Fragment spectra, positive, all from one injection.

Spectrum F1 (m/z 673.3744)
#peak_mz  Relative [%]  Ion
160.002  3
169.045  7  C6H10NaO4+
187.052  3
211.129  20  C10H20NaO3+
245.025  3
263.107  3
305.053  3  C11H13O10+
309.837  3
315.104  48
316.114  6
317.109  3
333.112  13
335.114  3
357.181  5
381.261  68
382.265  20
503.247  18
504.241  4
527.314  29  C26H48NaO9+ loss of C6H10O4
528.315  8
673.378  100  C32H58NaO13+ precursor
Tentatively Rha-Rha-C10-C10, CCCCCCCC(CC(=O)O)OC(=O)CC(CCCCCCC)OC1OC(C)C(O)C(O)C1OC1OC(C)C(O)C(O)C1O or a related isomer (C32H58O13, [M+Na]+). Retention 294 s.
Structure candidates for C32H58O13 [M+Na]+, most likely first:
0.64 Rha-Rha-C10-C10, CCCCCCCC(CC(=O)O)OC(=O)CC(CCCCCCC)OC1OC(C)C(O)C(O)C1OC1OC(C)C(O)C(O)C1O
0.06 CCCCCCCC(CC(=O)O)OC(=O)CC(CCCCCCC)OC1OC(C)C(O)C(OC2OC(C)C(O)C(O)C2O)C1O
0.05 CCCCCCCC(CC(=O)O)OC(=O)CC(CCCCCCC)OC1(OC2OC(C)C(O)C(O)C2O)COC(C)C(O)C1O
0.04 CCCCCC(C)C(CC(=O)O)OC(=O)CC(OC1OC(C)C(O)C(O)C1OC1OC(C)C(O)C(O)C1O)C(C)CCCCC
0.21 not listed

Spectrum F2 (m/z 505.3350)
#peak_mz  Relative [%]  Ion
107.086  5  C8H11+
135.117  22  C10H15+
153.127  100  C10H17O+
154.130  7
171.138  43  C10H19O2+
172.137  4
Likely Rha-C10-C10, CCCCCCCC(CC(=O)O)OC(=O)CC(CCCCCCC)OC1OC(C)C(O)C(O)C1O or a close isomer (C26H48O9, [M+H]+). Retention 318 s.
Structure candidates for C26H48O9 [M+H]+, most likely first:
0.79 Rha-C10-C10, CCCCCCCC(CC(=O)O)OC(=O)CC(CCCCCCC)OC1OC(C)C(O)C(O)C1O
0.21 not listed

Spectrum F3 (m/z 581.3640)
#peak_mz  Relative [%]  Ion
186.050  5
187.069  6
220.934  12
237.148  7
239.159  43  C12H24NaO3+
242.121  8
270.178  8
278.238  6
282.143  10
296.215  9
385.215  49
413.166  10
427.237  6  C22H35O8+ loss of C8H19NaO
435.309  76  C24H44NaO5+ loss of C6H10O4
435.472  6
436.305  19
437.216  6  C21H34NaO8+ loss of C9H20O
448.335  7
454.279  5
563.352  7  C30H52NaO8+ loss of H2O
579.411  9
581.369  100  C30H54NaO9+ precursor
C30H54NaO9+; most likely C30H54O9 as [M+Na]+. No structure assigned. This scan alone may not settle the call. Retention 368 s.
Structure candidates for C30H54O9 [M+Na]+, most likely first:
0.12 CCCCCCCC=CC(CC(=O)O)OC(=O)CC(CCCCCCCCC)OC1OC(C)C(O)C(O)C1O (in silico)
0.05 CCCCCCC=CCCCC(CC(=O)OC(CCCCCCC)CC(=O)O)OC1OC(C)C(O)C(O)C1O
0.83 not listed

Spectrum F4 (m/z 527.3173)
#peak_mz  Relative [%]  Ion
169.046  8  C6H10NaO4+
187.053  13
211.129  58  C10H20NaO3+
212.131  5
245.105  3
357.188  71
358.187  5
381.259  53  C20H38NaO5+ loss of C6H10O4
382.264  11
383.274  3  C20H40NaO5+ loss of C6H8O4
527.318  100  C26H48NaO9+ precursor
Likely Rha-C10-C10, CCCCCCCC(CC(=O)O)OC(=O)CC(CCCCCCC)OC1OC(C)C(O)C(O)C1O or a close isomer (C26H48O9, [M+Na]+). Class: Fatty Acyls. Retention 313 s.
Structure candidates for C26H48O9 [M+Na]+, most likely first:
0.80 Rha-C10-C10, CCCCCCCC(CC(=O)O)OC(=O)CC(CCCCCCC)OC1OC(C)C(O)C(O)C1O
0.20 not listed

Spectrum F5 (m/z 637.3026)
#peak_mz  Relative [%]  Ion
337.019  42
355.029  8
393.088  23  C15H23O8P2+
394.094  9
469.116  16  C21H27O8P2+ loss of C12H24
525.177  28  C25H35O8P2+ loss of C8H16
526.178  6
581.244  100  C29H43O8P2+ loss of C4H8
582.246  21
583.244  5
637.304  18  C33H51O8P2+ precursor
Ion formula probably C33H51O8P2+. Retention 374 s.
Structure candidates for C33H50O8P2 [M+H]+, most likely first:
0.47 CC(C)(C)c1ccc(OP2(=O)OCC3(CO2)COP(=O)(Oc2ccc(C(C)(C)C)cc2C(C)(C)C)OC3)c(C(C)(C)C)c1
0.53 not listed

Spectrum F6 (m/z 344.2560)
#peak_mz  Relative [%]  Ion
119.070  5
145.049  9
147.068  8
159.067  33
160.050  5
162.056  9  C9H8NO2+ loss of C13H26
172.072  5
175.061  12
184.077  5  C12H10NO+ loss of C10H24O
186.102  7
187.064  5
197.086  6
199.113  6  C14H15O+ loss of C8H19NO
214.128  6
215.127  7
246.114  7
270.185  8  C18H24NO+ loss of C4H10O
289.189  8
326.261  6
327.229  5  C22H31O2+ loss of NH3
342.233  6
344.260  100  C22H34NO2+ precursor
Ion formula probably C22H34NO2+. This scan alone may not settle the call. Retention 359 s.
Structure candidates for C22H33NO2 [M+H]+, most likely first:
0.08 2-(13-hydroxytridecyl)quinolin-8-ol, OCCCCCCCCCCCCCc1ccc2cccc(O)c2n1
0.03 10-(8-propan-2-yloxyquinolin-2-yl)decan-1-ol, CC(C)Oc1cccc2ccc(CCCCCCCCCCO)nc12
0.89 not listed

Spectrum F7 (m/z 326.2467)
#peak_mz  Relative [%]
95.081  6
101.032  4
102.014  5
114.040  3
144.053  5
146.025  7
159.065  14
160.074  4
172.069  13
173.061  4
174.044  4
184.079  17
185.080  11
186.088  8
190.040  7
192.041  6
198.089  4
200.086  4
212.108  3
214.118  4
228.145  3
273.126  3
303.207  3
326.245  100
Ion formula probably C22H32NO+. Retention 346 s.

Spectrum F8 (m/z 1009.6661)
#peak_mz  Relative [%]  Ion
135.116  7  C10H15+
153.127  58  C10H17O+
154.129  5
171.138  100  C10H19O2+
172.140  8
189.149  39  C10H21O3+
239.091  5  C12H15O5+
275.112  4  C12H19O7+
293.125  12  C12H21O8+
341.267  10  C20H37O4+
359.278  17  C20H39O5+
Ion formula probably C52H97O18+. Retention 318 s.
Structure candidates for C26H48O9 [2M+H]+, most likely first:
0.30 Rha-C10-C10, CCCCCCCC(CC(=O)O)OC(=O)CC(CCCCCCC)OC1OC(C)C(O)C(O)C1O
0.70 not listed

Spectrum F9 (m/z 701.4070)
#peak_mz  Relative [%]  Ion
169.046  9  C6H10NaO4+
211.126  13
239.164  4
240.157  3
315.104  49
316.109  8
317.104  3
322.839  3
333.114  8
357.187  5
358.196  6
385.217  9
409.292  78
410.293  14
503.243  25
504.243  4
531.284  5  C26H43O11+ loss of C8H19NaO2
555.350  28  C28H52NaO9+ loss of C6H10O4
556.360  4
557.362  3
701.407  100  C34H62NaO13+ precursor
Tentatively CCCCCCCCCC(CC(=O)O)OC(=O)CC(CCCCCCC)OC1OC(C)C(O)C(O)C1OC1OC(C)C(O)C(O)C1O or a related isomer (C34H62O13, [M+Na]+). Class: Fatty Acyls. Retention 324 s.
Structure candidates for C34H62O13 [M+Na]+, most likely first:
0.38 CCCCCCCCCC(CC(=O)O)OC(=O)CC(CCCCCCC)OC1OC(C)C(O)C(O)C1OC1OC(C)C(O)C(O)C1O
0.62 not listed

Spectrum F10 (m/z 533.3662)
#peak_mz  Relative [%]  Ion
81.067  5
83.086  5  C6H11+
95.087  4  C7H11+
97.067  8
107.084  9  C8H11+
109.100  5  C8H13+
111.112  5
121.102  5  C9H13+
123.118  5  C9H15+
125.096  4  C8H13O+
135.117  29  C10H15+
136.120  8
143.108  4  C8H15O2+
153.127  100  C10H17O+
154.129  6
163.147  64  C12H19+
164.153  9
171.137  48  C10H19O2+
172.137  7
181.157  87  C12H21O+
182.156  5
199.168  44  C12H23O2+
Tentatively CCCCCCCCCC(CC(=O)OC(CCCCCCC)CC(=O)O)OC1OC(C)C(O)C(O)C1O or a related isomer (C28H52O9, [M+H]+). Class: Fatty Acyls. Retention 349 s.
Structure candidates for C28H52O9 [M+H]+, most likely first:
0.26 CCCCCCCCCC(CC(=O)OC(CCCCCCC)CC(=O)O)OC1OC(C)C(O)C(O)C1O
0.18 CCCCCCCCCC(CC(=O)O)OC(=O)CC(CCCCCCC)OC1OC(C)C(O)C(O)C1O
0.56 not listed

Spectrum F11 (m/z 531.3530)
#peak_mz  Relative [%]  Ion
81.064  9
83.080  16
95.084  15  C7H11+
97.065  7  C6H9O+
107.085  9  C8H11+
108.089  8
111.108  6
119.084  17  C9H11+
135.115  49  C10H15+
137.128  30
138.138  7
151.146  9
153.126  100  C10H17O+
154.132  9
161.132  44  C12H17+
163.148  22  C12H19+
171.140  89  C10H19O2+
173.145  6
179.143  39  C12H19O+
181.158  32  C12H21O+
182.169  9
185.150  5
197.148  6
199.168  12  C12H23O2+
200.176  10
217.189  6
249.098  6  C10H17O7+
341.129  6
C28H51O9+; most likely C28H50O9 as [M+H]+. No structure assigned. Retention 337 s.
Structure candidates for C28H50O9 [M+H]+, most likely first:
0.30 CCCCC=CCCCC(CC(=O)OC(CCCCCCC)CC(=O)O)OC1OC(C)C(O)C(O)C1O
0.03 CCCCCCC=CCC(CC(=O)O)OC(=O)CC(CCCCCCC)OC1OC(C)C(O)C(O)C1O (in silico)
0.67 not listed

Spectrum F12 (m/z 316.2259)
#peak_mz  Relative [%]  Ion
146.058  6  C9H8NO+ loss of C11H22O
158.061  6  C10H8NO+ loss of C10H22O
159.067  51
160.069  8
162.054  13  C9H8NO2+ loss of C11H22
172.075  19  C11H10NO+ loss of C9H20O
173.081  5
174.051  5
175.062  27
176.066  6
183.066  5
184.075  14
185.084  6
186.089  10  C12H12NO+ loss of C8H18O
188.071  12  C11H10NO2+ loss of C9H20
198.090  12
212.106  5
226.127  4
314.212  91
316.227  100  C20H30NO2+ precursor
C20H30NO2+; most likely C20H29NO2 as [M+H]+. No structure assigned. Retention 309 s.
Structure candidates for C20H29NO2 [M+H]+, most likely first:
0.50 1-hydroxy-2-undecylquinolin-4-one, CCCCCCCCCCCc1cc(=O)c2ccccc2n1O
0.07 3-hydroxy-2-undecyl-1H-quinolin-4-one, CCCCCCCCCCCc1[nH]c2ccccc2c(=O)c1O
0.04 2-decyl-1-hydroxy-3-methylquinolin-4-one, CCCCCCCCCCc1c(C)c(=O)c2ccccc2n1O
0.39 not listed

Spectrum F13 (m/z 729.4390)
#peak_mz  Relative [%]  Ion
169.051  10  C8H9O4+
202.219  5
229.060  9
239.158  18
289.188  7
291.132  7
294.283  8
315.107  73
316.108  16
317.104  6  C17H17O6+
333.107  7
334.106  10
369.172  9
385.227  7
399.176  7
412.038  5
429.268  7  C19H41O10+
437.321  80  C24H46NaO5+
438.331  8
531.272  25  C24H44NaO11+ loss of C12H22O2
532.280  6
533.234  5
565.258  5
583.379  12  C30H56NaO9+ loss of C6H10O4
584.383  4
589.549  6
729.436  100  C36H66NaO13+ precursor
C36H66NaO13+; most likely C36H66O13 as [M+Na]+. No structure assigned. Retention 355 s.
Structure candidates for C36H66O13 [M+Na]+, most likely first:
0.48 CCCCCCCCCC(CC(=O)O)OC(=O)CC(CCCCCCCCC)OC1OC(C)C(O)C(O)C1OC1OC(C)C(O)C(O)C1O
0.52 not listed

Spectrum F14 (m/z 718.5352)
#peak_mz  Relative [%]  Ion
82.066  9  C5H8N+
95.081  10
97.099  11
109.103  10  C8H13+
121.103  8
135.119  10
219.204  8
237.216  9
238.209  7
239.243  22
265.241  10
280.269  11
282.265  15
308.279  6
309.298  10
313.279  7
314.284  7  C22H36N+
349.313  6  C23H41O2+
382.905  9
406.314  9
425.132  7
575.501  100
576.500  48  C36H66NO4+ loss of C3H11O4P
577.523  64  C37H69O4+ loss of C2H8NO4P
578.522  33  C33H73NO4P+ loss of C6H4O4
579.524  7
580.531  8  C36H70NO4+ loss of C3H7O4P
716.261  8
C39H77NO8P+; most likely C39H76NO8P as [M+H]+. No structure assigned. Retention 372 s.

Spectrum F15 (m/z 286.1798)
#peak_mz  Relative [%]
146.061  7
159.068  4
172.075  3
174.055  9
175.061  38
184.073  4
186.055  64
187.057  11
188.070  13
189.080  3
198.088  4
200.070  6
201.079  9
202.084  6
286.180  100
Reads as calcium adduct ion (CaC15H29NNa+). Retention 307 s.

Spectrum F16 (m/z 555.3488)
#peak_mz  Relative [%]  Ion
135.850  3
169.047  5  C6H10NaO4+
187.060  9  C8H11O5+
211.129  52  C10H20NaO3+
221.147  3
239.160  10  C12H24NaO3+
244.131  4
249.858  3
253.143  4
263.997  3
339.102  3
357.185  55  C16H30NaO7+ loss of C12H22O2
358.192  12
385.215  12  C18H34NaO7+ loss of C10H18O2
386.220  4
391.269  3  C20H39O7+ loss of C8H13NaO2
398.044  3
409.292  64  C22H42NaO5+ loss of C6H10O4
410.293  15
411.207  7
437.215  3
494.744  3
553.332  6
555.349  100  C28H52NaO9+ precursor
Tentatively CCCCCCCCCC(CC(=O)O)OC(=O)CC(CCCCCCC)OC1OC(C)C(O)C(O)C1O or a related isomer (C28H52O9, [M+Na]+). Retention 344 s.
Structure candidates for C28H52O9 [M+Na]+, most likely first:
0.40 CCCCCCCCCC(CC(=O)O)OC(=O)CC(CCCCCCC)OC1OC(C)C(O)C(O)C1O
0.15 CCCCCCCCCC(CC(=O)OC(CCCCCCC)CC(=O)O)OC1OC(C)C(O)C(O)C1O
0.45 not listed

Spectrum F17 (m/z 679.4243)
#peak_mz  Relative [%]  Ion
95.086  5  C7H11+
97.097  10
107.082  6
111.049  5
111.113  5
113.056  5
125.097  6  C8H13O+
129.056  7  C6H9O3+
135.114  17
147.063  5
153.052  13
153.125  100
154.130  14
163.148  39  C12H19+
171.065  12  C8H11O4+
171.136  64  C10H19O2+
172.141  11
181.157  87  C12H21O+
182.159  15
189.147  11  C10H21O3+
199.167  100  C12H23O2+
200.171  7
201.072  6
217.179  13  C12H25O3+
239.093  15  C12H15O5+
257.103  13  C12H17O6+
275.112  9  C12H19O7+
293.124  6  C12H21O8+
Composition C34H63O13+; not identified further. Class: Fatty Acyls. Retention 324 s.

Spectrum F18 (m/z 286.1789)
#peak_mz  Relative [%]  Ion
109.046  4
120.046  4
137.034  3
145.065  4  C10H9O+ loss of C8H15NO
146.058  18
147.061  12
157.049  4
159.067  15
162.059  5
167.060  5
172.073  11
174.052  4
175.062  67
176.071  4  C10H10NO2+ loss of C8H14
183.063  3
186.055  50  C11H8NO2+ loss of C7H16
187.060  13
188.074  8
198.116  4
199.086  4
200.073  4  C12H10NO2+ loss of C6H14
202.080  5
214.092  5
258.199  7
268.302  3
272.200  9
284.197  4
286.178  100  C18H24NO2+ precursor
Ion formula probably C18H24NO2+. Retention 380 s.
Structure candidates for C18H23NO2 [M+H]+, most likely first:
0.21 1-hydroxy-2-(non-1-en-1-yl)quinolin-4-one, CCCCCCCC=Cc1cc(=O)c2ccccc2n1O
0.06 1-hydroxy-2-[(E)-non-2-enyl]quinolin-4-one, CCCCCCC=CCc1cc(=O)c2ccccc2n1O
0.73 not listed

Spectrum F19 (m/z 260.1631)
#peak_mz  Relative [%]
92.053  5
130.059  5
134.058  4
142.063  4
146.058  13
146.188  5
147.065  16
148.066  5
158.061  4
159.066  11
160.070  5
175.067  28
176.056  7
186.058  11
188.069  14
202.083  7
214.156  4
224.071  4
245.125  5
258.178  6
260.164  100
Ion formula probably C16H22NO2+. Retention 332 s.

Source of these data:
Source: Pseudomonas aeruginosa
MS platform: microTOF LC
Genotype: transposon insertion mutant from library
Strain: PA14
Extract: ethyl acetate/methanol
Data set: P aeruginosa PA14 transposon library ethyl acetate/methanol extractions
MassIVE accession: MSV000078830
